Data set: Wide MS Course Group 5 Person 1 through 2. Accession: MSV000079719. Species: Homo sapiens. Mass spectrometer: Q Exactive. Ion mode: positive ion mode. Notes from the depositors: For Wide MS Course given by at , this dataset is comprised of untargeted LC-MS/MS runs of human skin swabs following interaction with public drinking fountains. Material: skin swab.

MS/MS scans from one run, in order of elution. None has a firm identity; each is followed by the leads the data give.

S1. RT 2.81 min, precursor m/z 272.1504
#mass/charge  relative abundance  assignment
81.0704  16  C6H9+
84.0450  15  C4H6NO+
86.0969  21  C5H12N+
88.0398  43
95.0860  18  C7H11+
97.0652  13  C6H9O+
99.0444  14
107.0859  13  C8H11+
109.0651  23  C7H9O+
123.0804  14  C8H11O+
125.0961  22  C8H13O+
128.1070  53  C7H14NO+
130.0498  41
133.1012  12  C10H13+
144.1036  18
165.0701  13
173.0695  108  C8H7N5+•
174.0774  97  C8H8N5+ (C6H10O lost)
174.1123  42
183.0828  12
191.1066  19  C10H13N3O+•
211.0756  13
219.1015  25
228.1956  53
237.1116  26
251.0869  13
254.1429  12
272.1501  999  precursor
ID: Tentatively 1,N6-4-Oxo-(2E)-nonenal-adenine, CCCCCC(=O)Cc1cnc2c3[nH]cnc3ncn12 (C14H17N5O, [M+H]+).
Chance of each structure for C14H17N5O [M+H]+: 65% 1,N6-4-Oxo-(2E)-nonenal-adenine, CCCCCC(=O)Cc1cnc2c3[nH]cnc3ncn12; 35% other

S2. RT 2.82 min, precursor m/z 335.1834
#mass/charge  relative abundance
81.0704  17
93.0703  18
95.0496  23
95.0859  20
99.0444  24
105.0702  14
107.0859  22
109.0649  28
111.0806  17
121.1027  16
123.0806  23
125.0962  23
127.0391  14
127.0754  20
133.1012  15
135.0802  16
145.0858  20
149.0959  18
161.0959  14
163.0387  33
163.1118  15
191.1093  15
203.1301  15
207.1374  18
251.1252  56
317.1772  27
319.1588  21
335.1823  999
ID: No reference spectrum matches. No confident formula. Fragments with one fitting formula: 133.1012 C10H13+, 109.0649 C7H9O+, 107.0859 C8H11+, 105.0702 C8H9+, 99.0444 C5H7O2+, 95.0859 C7H11+, 95.0496 C6H7O+, 93.0703 C7H9+, 81.0704 C6H9+.

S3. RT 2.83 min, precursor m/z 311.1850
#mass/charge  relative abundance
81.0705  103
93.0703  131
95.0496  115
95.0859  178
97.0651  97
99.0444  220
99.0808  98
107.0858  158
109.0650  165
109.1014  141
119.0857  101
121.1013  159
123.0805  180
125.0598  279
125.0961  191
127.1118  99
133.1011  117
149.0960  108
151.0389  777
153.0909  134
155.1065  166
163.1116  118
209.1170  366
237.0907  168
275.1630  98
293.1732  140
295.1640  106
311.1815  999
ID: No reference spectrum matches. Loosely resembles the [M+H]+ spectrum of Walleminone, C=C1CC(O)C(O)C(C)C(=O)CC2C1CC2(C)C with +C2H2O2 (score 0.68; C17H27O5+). Ranked ion formulas (unconfirmed): C17H27O5+ (95% of fragment height). If C17H27O5+: main product ions: 293.1732 C17H25O4+, 275.1630 C17H23O3+, 209.1170 C12H17O3+, 163.1116 C11H15O+, 155.1065 C9H15O2+, 153.0909 C9H13O2+, 151.0389 C8H7O3+, 149.0960 C10H13O+, 133.1011 C10H13+, 127.1118 C8H15O+, 125.0961 C8H13O+, 125.0598 C7H9O2+, 123.0805 C8H11O+, 121.1013 C9H13+, 119.0857 C9H11+, 109.1014 C8H13+, 109.0650 C7H9O+, 107.0858 C8H11+, 99.0808 C6H11O+, 99.0444 C5H7O2+, 97.0651 C6H9O+, 95.0859 C7H11+, 95.0496 C6H7O+, 93.0703 C7H9+, 81.0705 C6H9+.

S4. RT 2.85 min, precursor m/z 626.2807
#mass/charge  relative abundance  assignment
85.0290  39
87.0446  55  C4H7O2+
89.0603  36
97.0288  73  C5H5O2+
105.0703  24
107.0494  999  C7H7O+
108.0528  80
115.0391  111  C5H7O3+
121.0651  27
133.0648  638  C9H9O+
134.0680  73
149.0596  105  C9H9O2+
165.0909  72  C10H13O2+
177.0909  144  C11H13O2+
181.0492  48  C9H9O4+
184.0730  50
191.1064  140  C12H15O2+
192.1101  21
279.1377  49  C19H19O2+
297.1480  325  C19H21O3+
298.1515  76
315.1588  185  C19H23O4+
316.1619  41
447.3482  24
ID: [M+NH4]+ of C30H40O13; a weak lead is O=C(CCc1ccc(O)cc1)CC(CCc1ccc(O)cc1)OC1OCC(O)C(OC2OC(CO)C(O)C(O)C2O)C1O or something close to it. Likely class: Diarylheptanoids.
Chance of each structure for C30H40O13 [M+NH4]+: 5% O=C(CCc1ccc(O)cc1)CC(CCc1ccc(O)cc1)OC1OC(CO)C(O)C(O)C1OC1OCC(O)(CO)C1O; 4% O=C(CCc1ccc(O)cc1)CC(CCc1ccc(O)cc1)OC1OC(COC2OC(CO)C(O)C2O)C(O)C(O)C1O; 4% O=C(CCc1ccc(O)cc1)CC(CCc1ccc(O)cc1)OC1OC(COC2OCC(O)(CO)C2O)C(O)C(O)C1O; 3% O=C(CCc1ccc(O)cc1)CC(CCc1ccc(O)cc1)OC1OCC(O)C(OC2OC(CO)C(O)C(O)C2O)C1O; 84% other

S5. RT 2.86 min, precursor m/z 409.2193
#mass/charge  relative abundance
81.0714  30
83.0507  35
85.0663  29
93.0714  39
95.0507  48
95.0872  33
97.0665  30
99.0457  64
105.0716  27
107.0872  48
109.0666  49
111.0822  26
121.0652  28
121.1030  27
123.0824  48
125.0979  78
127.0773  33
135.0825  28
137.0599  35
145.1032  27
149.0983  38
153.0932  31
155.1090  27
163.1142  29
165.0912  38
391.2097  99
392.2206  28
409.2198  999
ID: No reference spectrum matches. No confident formula. Precursor loses H2O to 391.2097. Fragments with one fitting formula: 121.0652 C8H9O+.

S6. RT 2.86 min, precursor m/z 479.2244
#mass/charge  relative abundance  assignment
89.0602  100  C4H9O2+
95.0496  64  C6H7O+
99.0445  82  C5H7O2+
107.0495  999  C7H7O+
108.0528  90
109.0650  47  C7H9O+
120.0808  52
121.0651  83  C8H9O+
123.0822  56
125.0962  53  C8H13O+
131.0509  93
133.0647  235  C9H9O+
133.0860  53  C6H13O3+
137.0597  160  C8H9O2+
145.0647  70  C10H9O+
147.0803  118  C10H11O+
149.0598  117  C9H9O2+
149.0964  47  C10H13O+
151.0389  86  C8H7O3+
157.0647  74  C11H9O+
161.0982  70
163.0413  47
167.0724  54
173.0596  88  C11H9O2+
187.1117  256  C13H15O+
281.1560  51
305.1556  48
317.0648  57
ID: [M+H]+ of C25H34O9; a weak lead is OCC1OC(OC(CCc2ccc(O)cc2)CC(O)CCc2ccc(O)cc2)C(O)C(O)C1O or something close to it.
Chance of each structure for C25H34O9 [M+H]+: 19% OCC1OC(OC(CCc2ccc(O)cc2)CC(O)CCc2ccc(O)cc2)C(O)C(O)C1O; 81% other

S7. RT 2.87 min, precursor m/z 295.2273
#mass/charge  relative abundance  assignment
81.0704  183  C6H9+
93.0703  258  C7H9+
95.0859  303  C7H11+
99.0444  605  C5H7O2+
99.0808  265  C6H11O+
107.0494  486  C7H7O+
107.0858  265  C8H11+
109.0650  262  C7H9O+
119.0857  164  C9H11+
121.0398  333
121.1013  196  C9H13+
123.0806  225  C8H11O+
125.0961  314  C8H13O+
133.0648  999  C9H9O+
133.1011  307  C10H13+
135.0804  266  C9H11O+
141.0909  205  C8H13O2+
149.0961  155  C10H13O+
149.1324  243  C11H17+
153.0909  166  C9H13O2+
159.1167  255  C12H15+
173.1324  329
201.1636  261  C15H21+ (C3H10O3 lost)
211.0754  193
237.0906  387
259.2096  195
277.1585  447
279.1418  282
ID: Likely formula C18H30O3 ([M+H]+, ion C18H31O3+).

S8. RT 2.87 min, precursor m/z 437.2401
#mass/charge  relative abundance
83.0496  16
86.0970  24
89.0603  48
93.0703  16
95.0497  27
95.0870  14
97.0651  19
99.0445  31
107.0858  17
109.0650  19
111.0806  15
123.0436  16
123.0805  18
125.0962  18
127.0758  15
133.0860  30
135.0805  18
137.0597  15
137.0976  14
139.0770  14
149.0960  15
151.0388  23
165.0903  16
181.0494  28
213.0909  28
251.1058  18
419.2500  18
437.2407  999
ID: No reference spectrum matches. No confident formula. Fragments with one fitting formula: 127.0758 C7H11O2+, 111.0806 C7H11O+, 109.0650 C7H9O+, 107.0858 C8H11+, 99.0445 C5H7O2+, 97.0651 C6H9O+, 95.0497 C6H7O+, 93.0703 C7H9+, 89.0603 C4H9O2+, 86.0970 C5H12N+, 83.0496 C5H7O+. Possible markers: 89.0603 (polyethylene glycol unit), 86.0970 (leucine or isoleucine immonium).

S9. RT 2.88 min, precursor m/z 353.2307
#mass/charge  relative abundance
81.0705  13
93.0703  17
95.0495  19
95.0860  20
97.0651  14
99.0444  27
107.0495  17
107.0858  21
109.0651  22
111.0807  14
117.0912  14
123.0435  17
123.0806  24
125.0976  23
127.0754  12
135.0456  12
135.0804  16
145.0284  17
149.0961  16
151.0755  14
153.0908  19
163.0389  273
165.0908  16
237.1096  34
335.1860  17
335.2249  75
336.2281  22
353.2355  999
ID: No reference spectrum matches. Ranked ion formulas (unconfirmed): C20H33O5+ (78% of fragment height). Fragments with one fitting formula: 123.0806 C8H11O+, 117.0912 C6H13O2+, 111.0807 C7H11O+, 109.0651 C7H9O+, 107.0858 C8H11+, 107.0495 C7H7O+, 99.0444 C5H7O2+, 97.0651 C6H9O+, 95.0860 C7H11+, 95.0495 C6H7O+, 93.0703 C7H9+.

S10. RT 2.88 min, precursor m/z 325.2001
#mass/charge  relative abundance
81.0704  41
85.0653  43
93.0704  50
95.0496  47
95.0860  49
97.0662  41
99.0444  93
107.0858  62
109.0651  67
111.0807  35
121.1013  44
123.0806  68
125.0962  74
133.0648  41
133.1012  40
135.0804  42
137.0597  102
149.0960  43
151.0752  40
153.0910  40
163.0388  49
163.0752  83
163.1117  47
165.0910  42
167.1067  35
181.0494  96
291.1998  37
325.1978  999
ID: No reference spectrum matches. Ranked ion formulas (unconfirmed): C18H29O5+ (100% of fragment height). If C18H29O5+: fragments: 181.0494 C9H9O4+, 167.1067 C10H15O2+, 165.0910 C10H13O2+, 163.1117 C11H15O+, 163.0752 C10H11O2+, 163.0388 C9H7O3+, 153.0910 C9H13O2+, 151.0752 C9H11O2+, 149.0960 C10H13O+, 137.0597 C8H9O2+, 135.0804 C9H11O+, 133.1012 C10H13+, 133.0648 C9H9O+, 125.0962 C8H13O+, 123.0806 C8H11O+, 121.1013 C9H13+, 111.0807 C7H11O+, 109.0651 C7H9O+, 107.0858 C8H11+, 99.0444 C5H7O2+, 95.0860 C7H11+, 95.0496 C6H7O+, 93.0704 C7H9+, 85.0653 C5H9O+, 81.0704 C6H9+.

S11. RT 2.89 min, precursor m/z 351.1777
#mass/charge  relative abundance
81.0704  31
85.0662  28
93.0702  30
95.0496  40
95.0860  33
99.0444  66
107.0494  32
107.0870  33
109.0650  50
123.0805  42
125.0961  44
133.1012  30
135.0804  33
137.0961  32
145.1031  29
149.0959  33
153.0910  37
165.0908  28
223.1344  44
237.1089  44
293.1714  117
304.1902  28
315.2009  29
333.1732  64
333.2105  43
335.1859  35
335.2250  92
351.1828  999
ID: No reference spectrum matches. No confident formula. Precursor loses HCl to 315.2009. Fragments with one fitting formula: 133.1012 C10H13+, 109.0650 C7H9O+, 107.0494 C7H7O+, 99.0444 C5H7O2+, 95.0860 C7H11+, 95.0496 C6H7O+, 93.0702 C7H9+, 81.0704 C6H9+.

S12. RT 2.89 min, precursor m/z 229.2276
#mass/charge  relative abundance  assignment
109.1014  26
127.1118  45  C8H15O+
184.1694  999  C11H22NO+ (C2H7N lost)
185.1728  137
229.2272  497  precursor
ID: Likely N-[3-(dimethylamino)propyl]octanamide, CCCCCCCC(=O)NCCCN(C)C (C13H28N2O, [M+H]+). Likely class: Fatty Acyls.
Chance of each structure for C13H28N2O [M+H]+: 78% N-[3-(dimethylamino)propyl]octanamide, CCCCCCCC(=O)NCCCN(C)C; 22% other

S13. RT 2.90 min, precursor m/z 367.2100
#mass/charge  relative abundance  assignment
81.0705  10  C6H9+
93.0703  14  C7H9+
95.0496  16  C6H7O+
95.0860  12  C7H11+
97.0652  11  C6H9O+
99.0445  27  C5H7O2+
107.0859  14  C8H11+
109.0651  21  C7H9O+
111.0807  12  C7H11O+
123.0806  19  C8H11O+
125.0962  17  C8H13O+
127.0755  10  C7H11O2+
135.0804  13  C9H11O+
137.0960  11  C9H13O+
139.0754  11  C8H11O2+
149.0962  14  C10H13O+
153.0909  12  C9H13O2+
165.0909  15  C10H13O2+
181.0495  13  C9H9O4+
183.1017  13  C10H15O3+
249.1508  11
251.1254  25  C12H20NaO4+
291.1567  14  C15H24NaO4+ (C3H8O2 lost)
309.1670  32  C15H26NaO5+ (C3H6O lost)
331.1902  16
349.1987  122  C18H30NaO5+ (H2O lost)
350.2021  29
367.2092  999  precursor
ID: Likely formula C18H32O6 ([M+Na]+, ion C18H32NaO6+).
Chance of each structure for C18H32O6 [M+Na]+: 9% delta14-9-PhytoF, CCC(O)C=CC(O)C1CC(O)C(CCCCCCCC(=O)O)O1; 5% delta10-13-PhytoF, CCC1OC(C(O)C=CC(O)CCCCCCCC(=O)O)CC1O; 4% FA 18:2+4O, CCC(O)C1CC(O)C(C=CC(O)CCCCCCCC(=O)O)O1; 3% delta14-10-PhytoF, CCC(O)C=CC1OC(C(O)CCCCCCCC(=O)O)CC1O; 79% other

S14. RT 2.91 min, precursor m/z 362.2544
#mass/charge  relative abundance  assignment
76.0399  362  C2H6NO2+
81.0704  322  C6H9+
93.0704  185  C7H9+
95.0496  177  C6H7O+
95.0860  393  C7H11+
99.0445  205  C5H7O2+
105.0702  162  C8H9+
107.0858  246  C8H11+
109.0651  181  C7H9O+
109.1016  318  C8H13+
111.0809  160  C7H11O+
119.0858  148  C9H11+
121.1013  191  C9H13+
123.0806  164  C8H11O+
125.0962  209  C8H13O+
133.1013  154  C10H13+
137.0597  424  C8H9O2+
162.0675  305  C10H10O2+•
163.0752  249  C10H11O2+
167.0703  431  C9H11O3+
181.0495  230  C9H9O4+
182.0528  184
248.1391  999
251.2003  302  C16H27O2+
291.1952  175  C18H27O3+ (H9NO3 lost)
308.2222  150  C18H30NO3+ (3 H2O lost)
309.2112  157
326.2322  272  C18H32NO4+ (2 H2O lost)
ID: Likely formula C18H35NO6 ([M+H]+, ion C18H36NO6+). Likely class: Carboxylic acids and derivatives. A better scan would help confirm this.
Chance of each structure for C18H35NO6 [M+H]+: 15% O=C(O)CNC(=O)CCCCCCCC(O)C(O)CCCCCCO (in silico); 85% other

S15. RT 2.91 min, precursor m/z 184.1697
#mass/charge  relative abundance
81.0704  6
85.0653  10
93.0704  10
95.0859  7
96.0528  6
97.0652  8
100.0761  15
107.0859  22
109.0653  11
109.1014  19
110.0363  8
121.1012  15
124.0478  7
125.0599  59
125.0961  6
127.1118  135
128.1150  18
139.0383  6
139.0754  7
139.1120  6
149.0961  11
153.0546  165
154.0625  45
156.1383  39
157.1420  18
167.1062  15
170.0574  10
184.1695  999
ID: Ion formula probably C11H22NO+. May be an in-source fragment.

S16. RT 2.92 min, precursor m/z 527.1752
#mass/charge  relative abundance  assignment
81.0341  22
140.0467  29
153.0546  56  C8H9O3+
155.0702  41  C8H11O3+
181.0494  999  C9H9O4+
182.0528  117
185.0806  136  C9H13O4+
199.0600  64  C9H11O5+
325.0914  55  C15H17O8+
343.1021  23
ID: [M+H]+ of C24H30O13; a weak lead is COc1cc(C(=O)OCC2OC(Oc3cc(OC)c(OC)c(OC)c3)C(O)C(O)C2O)cc(OC)c1O or something close to it. Likely class: Tannins.
Chance of each structure for C24H30O13 [M+H]+: 12% COc1cc(C(=O)OCC2OC(Oc3cc(OC)c(OC)c(OC)c3)C(O)C(O)C2O)cc(OC)c1O; 4% COc1cc(OC)c(OC2OC(COC(=O)c3cc(OC)c(O)c(OC)c3)C(O)C(O)C2O)c(OC)c1 (in silico); 84% other

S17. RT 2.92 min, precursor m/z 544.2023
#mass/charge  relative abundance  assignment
140.0467  25
153.0545  56  C8H9O3+
155.0702  43  C8H11O3+
181.0494  999  C9H9O4+
182.0528  112
185.0806  209  C9H13O4+
186.0840  23
199.0599  90  C9H11O5+
325.0914  67  C15H17O8+
343.1020  45  C15H19O9+
ID: [M+NH4]+ of C24H30O13; a weak lead is COc1cc(C(=O)OCC2OC(Oc3cc(OC)c(OC)c(OC)c3)C(O)C(O)C2O)cc(OC)c1O or something close to it. Likely class: Tannins.
Chance of each structure for C24H30O13 [M+NH4]+: 38% COc1cc(C(=O)OCC2OC(Oc3cc(OC)c(OC)c(OC)c3)C(O)C(O)C2O)cc(OC)c1O; 62% other

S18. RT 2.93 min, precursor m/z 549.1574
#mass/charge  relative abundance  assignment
85.0296  7
86.0977  8
89.0611  8
93.0712  7
95.0497  9  C6H7O+
107.0869  7
109.0662  7
119.0869  7
123.0820  10
149.0964  14  C10H13O+
161.0984  8
163.0389  14  C9H7O3+
181.0494  127  C9H9O4+
182.0531  15
189.1272  20  C13H17O+
192.0422  9
206.0550  10
207.0626  11  C9H12NaO4+
207.1045  8
207.1410  19
220.0340  28  C9H9NaO5+•
221.0402  8
325.0966  8
365.0827  13  C15H18NaO9+
369.1764  7
519.1206  7
534.1345  10
549.1567  999  precursor
ID: [M+Na]+ of C24H30O13; a weak lead is COc1cc(C(=O)OCC2OC(Oc3cc(OC)c(OC)c(OC)c3)C(O)C(O)C2O)cc(OC)c1O or something close to it. Likely class: Tannins.
Chance of each structure for C24H30O13 [M+Na]+: 19% COc1cc(C(=O)OCC2OC(Oc3cc(OC)c(OC)c(OC)c3)C(O)C(O)C2O)cc(OC)c1O; 3% COc1cc(OC)c(OC2OC(COC(=O)c3cc(OC)c(O)c(OC)c3)C(O)C(O)C2O)c(OC)c1 (in silico); 78% other

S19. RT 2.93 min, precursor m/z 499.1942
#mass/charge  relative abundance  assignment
86.0978  15
93.0712  8
95.0496  13  C6H7O+
95.0870  9
99.0456  9
105.0715  8
109.0664  9
121.0665  8
123.0439  11  C7H7O2+
125.0977  9
135.0441  13  C8H7O2+
137.0597  22  C8H9O2+
139.0389  31  C7H7O3+
145.0302  11
147.0458  10
151.0394  21  C8H7O3+
161.0598  19  C10H9O2+
163.0389  210  C9H7O3+
164.0425  20
165.0930  8
167.0700  12  C9H11O3+
177.0567  8
181.0493  94  C9H9O4+
182.0529  25
193.0887  15
301.1123  8
319.0812  20  C16H15O7+
499.1932  999  precursor
ID: Likely O=C(CCc1ccc(O)cc1)CC(CCc1ccc(O)cc1)OC1OC(CO)C(O)C(O)C1O or a close isomer (C25H32O9, [M+Na]+). Likely class: Diarylheptanoids. This ion alone may not settle the call.
